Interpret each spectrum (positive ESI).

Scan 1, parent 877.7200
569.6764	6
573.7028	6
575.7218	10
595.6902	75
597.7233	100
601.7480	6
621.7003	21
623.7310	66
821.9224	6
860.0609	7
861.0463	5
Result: The ion is C55H98NaO6+. This scan alone may not settle the call. Eluted at 70.2 min.

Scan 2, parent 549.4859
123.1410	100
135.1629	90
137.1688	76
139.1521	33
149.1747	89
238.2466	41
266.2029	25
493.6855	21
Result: The ion is C35H65O4+. This scan alone may not settle the call. Eluted at 70.8 min.

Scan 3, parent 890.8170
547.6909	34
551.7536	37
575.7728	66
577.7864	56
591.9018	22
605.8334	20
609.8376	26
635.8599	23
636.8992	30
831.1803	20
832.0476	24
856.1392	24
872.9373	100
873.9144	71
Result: Tentative composition C56H108NO6+. Eluted at 70.0 min.

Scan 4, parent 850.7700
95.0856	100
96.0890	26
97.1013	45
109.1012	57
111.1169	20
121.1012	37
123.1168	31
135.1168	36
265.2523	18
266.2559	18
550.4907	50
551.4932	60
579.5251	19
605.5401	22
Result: Small ions: 135.1168 C10H15+, 123.1168 C9H15+, 121.1012 C9H13+, 111.1169 C8H15+, 109.1012 C8H13+, 97.1013 C7H13+, 95.0856 C7H11+. Eluted at 70.6 min.

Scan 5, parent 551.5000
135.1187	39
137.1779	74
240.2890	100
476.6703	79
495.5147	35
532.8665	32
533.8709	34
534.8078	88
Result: Tentative composition C35H67O4+. This scan alone may not settle the call. Eluted at 70.6 min.

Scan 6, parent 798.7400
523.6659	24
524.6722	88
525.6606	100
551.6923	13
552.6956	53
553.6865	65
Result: Tentative composition C49H98NO6+. What was isolated is the M+2 isotope of that ion. Eluted at 70.6 min.

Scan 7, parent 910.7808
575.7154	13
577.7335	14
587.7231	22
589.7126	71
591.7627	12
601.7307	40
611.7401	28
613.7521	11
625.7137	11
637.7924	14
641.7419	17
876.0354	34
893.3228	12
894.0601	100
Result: Tentative composition C58H104NO6+. This scan alone may not settle the call. Eluted at 70.5 min.

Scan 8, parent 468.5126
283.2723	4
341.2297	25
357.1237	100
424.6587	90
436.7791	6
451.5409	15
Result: The ion is C31H66NO+. This scan alone may not settle the call. Eluted at 70.3 min.

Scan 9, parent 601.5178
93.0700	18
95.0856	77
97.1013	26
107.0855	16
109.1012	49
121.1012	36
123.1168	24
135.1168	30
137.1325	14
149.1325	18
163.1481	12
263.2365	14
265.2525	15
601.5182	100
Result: Likely formula C39H70O5 ([M+H-H2O]+, ion C39H69O4+). (p = 0.85). Eluted at 70.1 min.
Peak assignments: 93.0700 C7H9+; 95.0856 C7H11+; 97.1013 C7H13+; 107.0855 C8H11+; 109.1012 C8H13+; 121.1012 C9H13+; 123.1168 C9H15+; 135.1168 C10H15+; 137.1325 C10H17+; 149.1325 C11H17+; 163.1481 C12H19+; 263.2365 C18H31O+; 265.2525 C18H33O+; 601.5182 C39H69O4+ precursor

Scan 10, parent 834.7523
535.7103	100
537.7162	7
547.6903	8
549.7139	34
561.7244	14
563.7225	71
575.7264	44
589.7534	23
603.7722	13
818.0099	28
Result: The ion is C52H100NO6+. This scan alone may not settle the call. Eluted at 70.3 min.

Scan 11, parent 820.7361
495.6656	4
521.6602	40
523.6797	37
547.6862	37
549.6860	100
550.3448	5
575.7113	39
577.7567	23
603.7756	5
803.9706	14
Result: The ion is C51H98NO6+. This scan alone may not settle the call. Eluted at 70.1 min.

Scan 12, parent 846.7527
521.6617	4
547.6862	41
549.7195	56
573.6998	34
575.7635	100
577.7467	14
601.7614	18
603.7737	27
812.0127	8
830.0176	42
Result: Tentative composition C53H100NO6+. Some main peaks are unassigned, so the spectrum may be mixed. Eluted at 70.2 min.

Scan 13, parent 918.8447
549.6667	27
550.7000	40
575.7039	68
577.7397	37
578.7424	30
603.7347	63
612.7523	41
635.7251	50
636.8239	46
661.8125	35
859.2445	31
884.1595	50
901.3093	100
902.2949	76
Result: Tentative composition C58H112NO6+. Eluted at 70.7 min.

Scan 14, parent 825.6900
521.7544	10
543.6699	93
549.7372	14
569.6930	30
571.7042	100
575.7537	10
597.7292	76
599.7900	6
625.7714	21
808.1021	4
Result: The ion is C51H94NaO6+. This scan alone may not settle the call. Eluted at 69.9 min.

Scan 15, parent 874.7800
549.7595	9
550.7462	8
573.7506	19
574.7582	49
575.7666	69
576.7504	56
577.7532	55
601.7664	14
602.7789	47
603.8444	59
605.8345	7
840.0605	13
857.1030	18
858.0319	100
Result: The ion is C55H104NO6+. This scan alone may not settle the call. Eluted at 70.1 min.

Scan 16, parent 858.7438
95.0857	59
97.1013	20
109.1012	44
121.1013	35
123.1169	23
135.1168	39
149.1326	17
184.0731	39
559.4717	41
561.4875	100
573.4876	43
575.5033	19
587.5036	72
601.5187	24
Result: Small ions: 149.1326 C11H17+, 135.1168 C10H15+, 123.1169 C9H15+, 121.1013 C9H13+, 109.1012 C8H13+, 97.1013 C7H13+, 95.0857 C7H11+. Eluted at 69.9 min.

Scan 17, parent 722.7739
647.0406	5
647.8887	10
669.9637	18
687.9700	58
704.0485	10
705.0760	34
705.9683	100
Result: Tentative composition C48H100NO2+. This scan alone may not settle the call. Some main peaks are unassigned, so the spectrum may be mixed. Eluted at 70.0 min.

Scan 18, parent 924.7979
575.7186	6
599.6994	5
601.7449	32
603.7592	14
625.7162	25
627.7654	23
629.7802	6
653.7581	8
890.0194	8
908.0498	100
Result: Tentative composition C59H106NO6+. This scan alone may not settle the call. Some main peaks are unassigned, so the spectrum may be mixed. Eluted at 70.6 min.

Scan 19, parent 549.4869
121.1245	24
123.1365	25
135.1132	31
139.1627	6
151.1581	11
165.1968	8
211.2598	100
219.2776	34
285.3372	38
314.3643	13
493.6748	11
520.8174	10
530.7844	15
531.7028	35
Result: Tentative composition C35H65O4+. Eluted at 69.8 min.

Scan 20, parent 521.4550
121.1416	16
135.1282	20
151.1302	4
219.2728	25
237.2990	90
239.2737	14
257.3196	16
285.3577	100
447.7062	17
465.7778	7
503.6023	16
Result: The ion is C33H61O4+. This scan alone may not settle the call. Eluted at 69.9 min.

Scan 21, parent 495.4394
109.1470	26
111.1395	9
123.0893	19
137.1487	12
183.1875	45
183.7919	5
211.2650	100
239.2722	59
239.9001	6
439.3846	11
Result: The ion is C31H59O4+. This scan alone may not settle the call. Eluted at 69.9 min.

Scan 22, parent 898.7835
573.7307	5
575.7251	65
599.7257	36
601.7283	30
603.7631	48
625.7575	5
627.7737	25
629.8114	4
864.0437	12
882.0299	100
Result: Tentative composition C57H104NO6+. This scan alone may not settle the call. Eluted at 70.5 min.

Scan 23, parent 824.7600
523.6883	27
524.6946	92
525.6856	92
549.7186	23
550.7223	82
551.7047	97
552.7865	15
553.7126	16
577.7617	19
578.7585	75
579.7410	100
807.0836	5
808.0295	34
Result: Tentative composition C51H100NO6+. What was isolated is the M+2 isotope of that ion. Eluted at 70.6 min.

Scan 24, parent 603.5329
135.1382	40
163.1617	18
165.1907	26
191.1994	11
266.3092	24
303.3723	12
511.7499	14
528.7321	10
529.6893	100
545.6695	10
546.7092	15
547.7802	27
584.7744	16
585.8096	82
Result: The ion is C39H71O4+. This scan alone may not settle the call. Eluted at 70.5 min.

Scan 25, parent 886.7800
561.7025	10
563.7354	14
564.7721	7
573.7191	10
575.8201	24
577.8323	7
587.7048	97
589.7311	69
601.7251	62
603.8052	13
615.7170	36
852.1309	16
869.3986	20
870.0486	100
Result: The ion is C56H104NO6+. This scan alone may not settle the call. Eluted at 70.5 min.

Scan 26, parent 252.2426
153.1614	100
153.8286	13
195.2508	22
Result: The ion is C15H30N3+. This scan alone may not settle the call. Some main peaks are unassigned, so the spectrum may be mixed. Eluted at 70.1 min.

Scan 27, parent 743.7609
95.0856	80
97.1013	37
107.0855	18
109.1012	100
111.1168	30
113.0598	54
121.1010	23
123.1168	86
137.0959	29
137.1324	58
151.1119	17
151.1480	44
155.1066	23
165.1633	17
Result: Candidate ion formulas, none certain: C51H99O2+ 0.77. If right, neutral C51H98O2, [M+H]+. If C51H99O2+: fragments: 165.1633 C12H21+, 155.1066 C9H15O2+, 151.1480 C11H19+, 151.1119 C10H15O+, 137.1324 C10H17+, 137.0959 C9H13O+, 123.1168 C9H15+, 121.1010 C9H13+, 113.0598 C6H9O2+, 111.1168 C8H15+, 109.1012 C8H13+, 107.0855 C8H11+, 97.1013 C7H13+, 95.0856 C7H11+. Eluted at 70.4 min.

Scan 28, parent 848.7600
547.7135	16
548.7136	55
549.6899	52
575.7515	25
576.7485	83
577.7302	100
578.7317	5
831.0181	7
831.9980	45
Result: Tentative composition C53H100NO6+. What was isolated is the M+2 isotope of that ion. Eluted at 69.9 min.

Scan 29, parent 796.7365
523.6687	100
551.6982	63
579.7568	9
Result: Tentative composition C49H98NO6+. Eluted at 70.8 min.

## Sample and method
Organism: Homo sapiens
Acquired on: LTQ Orbitrap Velos
Time: 0 h
Material: primary human airway epithelial cells
Method: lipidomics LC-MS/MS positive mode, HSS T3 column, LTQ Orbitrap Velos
Treatment: icMERS-CoV infection
Study: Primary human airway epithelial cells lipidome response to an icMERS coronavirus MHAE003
